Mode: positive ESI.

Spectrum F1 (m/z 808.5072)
184.0888:100 207.9618:29 312.3295:9 336.0133:13 341.3139:5 371.2117:23 388.0755:4 410.9628:11 412.1483:5 523.2584:6 526.3154:6[C31H44NO6+] 554.1741:6 570.4597:7 590.3994:6[C27H61NO10P+] 601.6673:6 621.5048:6 623.6450:37 666.6237:13 667.6842:5 668.9941:9 710.8682:5 721.4338:7 773.3439:5 790.6484:19 799.3319:45
ID: Ion formula probably C44H75NO10P+. A better scan would help confirm this. Eluted at 47.3 min.

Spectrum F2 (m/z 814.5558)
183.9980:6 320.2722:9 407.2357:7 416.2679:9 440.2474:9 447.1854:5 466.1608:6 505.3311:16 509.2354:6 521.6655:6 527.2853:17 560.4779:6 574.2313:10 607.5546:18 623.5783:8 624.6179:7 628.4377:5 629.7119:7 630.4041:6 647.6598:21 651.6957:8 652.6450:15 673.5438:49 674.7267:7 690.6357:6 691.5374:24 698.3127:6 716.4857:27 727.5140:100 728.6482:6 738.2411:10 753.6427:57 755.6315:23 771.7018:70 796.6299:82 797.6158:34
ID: Ion formula probably C44H81NO10P+. Eluted at 46.5 min.

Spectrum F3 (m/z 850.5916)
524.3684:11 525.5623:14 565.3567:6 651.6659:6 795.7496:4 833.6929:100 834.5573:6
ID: Ion formula probably C48H85NO9P+. A better scan would help confirm this. Much of the strong signal is not assigned to this ion. Eluted at 49.7 min.

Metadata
Organism: Mus musculus
Instrument: LTQ Orbitrap Velos
Preparation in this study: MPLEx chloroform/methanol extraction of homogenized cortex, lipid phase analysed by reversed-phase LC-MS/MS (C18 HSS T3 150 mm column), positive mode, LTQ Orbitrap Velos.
Time: 4 days
Strain: C57BL/6J
Material: brain cortex
Treatment: West Nile virus E218A mutant
Method: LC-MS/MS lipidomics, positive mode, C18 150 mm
Extract: MPLEx chloroform/methanol, lipid phase
Title: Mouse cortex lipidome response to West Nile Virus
Keywords: omics, lipidomics, WNV
Repository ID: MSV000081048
